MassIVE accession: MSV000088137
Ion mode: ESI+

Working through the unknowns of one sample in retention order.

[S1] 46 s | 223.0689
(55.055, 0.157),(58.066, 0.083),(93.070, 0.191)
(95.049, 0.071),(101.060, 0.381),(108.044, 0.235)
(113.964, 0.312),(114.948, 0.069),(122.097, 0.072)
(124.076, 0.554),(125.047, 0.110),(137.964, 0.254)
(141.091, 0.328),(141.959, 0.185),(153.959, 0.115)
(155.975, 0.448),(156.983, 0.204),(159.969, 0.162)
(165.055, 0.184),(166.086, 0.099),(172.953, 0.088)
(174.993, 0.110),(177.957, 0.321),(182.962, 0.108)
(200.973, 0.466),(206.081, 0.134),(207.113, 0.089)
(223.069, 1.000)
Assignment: Ion formula C8H12N2NaO4+; adduct and structure open. This ion alone may not settle the call. Much of the strong signal is not assigned to this ion.

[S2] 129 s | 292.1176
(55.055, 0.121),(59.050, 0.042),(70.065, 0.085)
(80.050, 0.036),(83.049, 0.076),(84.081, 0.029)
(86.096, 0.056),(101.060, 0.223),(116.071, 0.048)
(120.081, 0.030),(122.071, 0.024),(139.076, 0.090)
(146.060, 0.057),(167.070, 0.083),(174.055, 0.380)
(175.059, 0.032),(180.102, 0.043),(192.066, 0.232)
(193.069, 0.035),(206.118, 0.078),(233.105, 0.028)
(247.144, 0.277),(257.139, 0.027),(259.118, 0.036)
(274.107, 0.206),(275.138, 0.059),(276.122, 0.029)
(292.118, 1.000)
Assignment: Ion formula C15H18NO5+; adduct and structure open. This scan alone may not settle the call.
Peaks:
292.118 = precursor
274.107 = C15H16NO4+ (H2O lost)
206.118 = C12H16NO2+ (C3H2O3 lost)
192.066 = C10H10NO3+
180.102 = C10H14NO2+
174.055 = C10H8NO2+
167.070 = C9H11O3+
146.060 = C9H8NO+
139.076 = C8H11O2+
120.081 = C8H10N+
116.071 = C5H10NO2+
101.060 = C5H9O2+
86.096 = C5H12N+
84.081 = C5H10N+
83.049 = C5H7O+
80.050 = C5H6N+
70.065 = C4H8N+
59.050 = C3H7O+
55.055 = C4H7+

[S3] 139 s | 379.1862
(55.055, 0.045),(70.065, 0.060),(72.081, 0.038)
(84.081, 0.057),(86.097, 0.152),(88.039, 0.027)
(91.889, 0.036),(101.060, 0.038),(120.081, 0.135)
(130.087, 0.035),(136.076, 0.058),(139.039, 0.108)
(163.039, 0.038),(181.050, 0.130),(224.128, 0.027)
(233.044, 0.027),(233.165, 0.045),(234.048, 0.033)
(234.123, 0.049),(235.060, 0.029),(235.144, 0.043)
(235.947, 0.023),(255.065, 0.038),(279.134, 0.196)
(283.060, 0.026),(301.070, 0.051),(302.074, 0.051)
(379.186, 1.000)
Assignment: Small ions: 139.039 C7H7O3+, 136.076 C8H10NO+, 130.087 C6H12NO2+, 120.081 C8H10N+, 101.060 C5H9O2+, 88.039 C3H6NO2+, 86.097 C5H12N+, 84.081 C5H10N+, 72.081 C4H10N+, 70.065 C4H8N+, 55.055 C4H7+. Often a marker: 136.076 (tyrosine immonium), 120.081 (phenylalanine immonium), 86.097 (leucine or isoleucine immonium); isomers are possible. Tentative formulas, best first: C19H27N2O6+ (score 0.26, explains 79%). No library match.

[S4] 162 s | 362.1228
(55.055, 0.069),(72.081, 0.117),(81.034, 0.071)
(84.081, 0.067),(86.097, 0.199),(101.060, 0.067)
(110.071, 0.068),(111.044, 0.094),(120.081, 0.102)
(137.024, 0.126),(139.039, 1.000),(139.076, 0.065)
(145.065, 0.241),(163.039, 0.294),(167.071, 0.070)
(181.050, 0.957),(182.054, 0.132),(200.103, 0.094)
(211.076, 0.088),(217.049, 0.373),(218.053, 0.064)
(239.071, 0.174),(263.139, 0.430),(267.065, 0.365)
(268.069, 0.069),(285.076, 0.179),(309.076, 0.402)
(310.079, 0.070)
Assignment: C18H20NO7+; most likely C18H16O7 as [M+NH4]+. No structure assigned.
Peaks:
309.076 = C18H13O5+ (2 H2O + NH3 lost)
285.076 = C16H13O5+ (C2H7NO2 lost)
267.065 = C16H11O4+ (C2H9NO3 lost)
239.071 = C15H11O3+
217.049 = C12H9O4+
211.076 = C14H11O2+
181.050 = C9H9O4+
167.071 = C9H11O3+
163.039 = C9H7O3+
145.065 = C10H9O+
139.076 = C8H11O2+
139.039 = C7H7O3+
137.024 = C7H5O3+
111.044 = C6H7O2+
101.060 = C5H9O2+
81.034 = C5H5O+
55.055 = C4H7+

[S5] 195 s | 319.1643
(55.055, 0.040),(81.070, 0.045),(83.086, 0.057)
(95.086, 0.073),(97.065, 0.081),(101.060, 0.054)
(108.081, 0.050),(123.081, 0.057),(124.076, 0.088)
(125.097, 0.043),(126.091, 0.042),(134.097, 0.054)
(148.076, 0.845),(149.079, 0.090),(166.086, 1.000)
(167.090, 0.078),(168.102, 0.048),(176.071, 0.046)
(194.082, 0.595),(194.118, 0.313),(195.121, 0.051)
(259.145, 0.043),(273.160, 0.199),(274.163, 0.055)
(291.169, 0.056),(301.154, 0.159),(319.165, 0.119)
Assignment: C17H23N2O4+; most likely C17H22N2O4 as [M+H]+. No structure assigned.
Peaks:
319.165 = precursor
301.154 = C17H21N2O3+ (H2O lost)
273.160 = C16H21N2O2+ (CH2O2 lost)
259.145 = C15H19N2O2+ (C2H4O2 lost)
194.118 = C11H16NO2+
194.082 = C10H12NO3+
176.071 = C10H10NO2+
168.102 = C9H14NO2+
166.086 = C9H12NO2+
148.076 = C9H10NO+
134.097 = C9H12N+
126.091 = C7H12NO+
125.097 = C8H13O+
124.076 = C7H10NO+
123.081 = C8H11O+
108.081 = C7H10N+
101.060 = C5H9O2+
97.065 = C6H9O+
95.086 = C7H11+
83.086 = C6H11+
81.070 = C6H9+
55.055 = C4H7+

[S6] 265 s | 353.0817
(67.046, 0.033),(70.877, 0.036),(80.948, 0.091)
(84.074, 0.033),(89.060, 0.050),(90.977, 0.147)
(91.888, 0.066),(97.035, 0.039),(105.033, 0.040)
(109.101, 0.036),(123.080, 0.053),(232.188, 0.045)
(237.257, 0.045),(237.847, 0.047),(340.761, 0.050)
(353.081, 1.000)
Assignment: Ion formula C18H18NaO4S+; adduct and structure open. This ion alone may not settle the call.
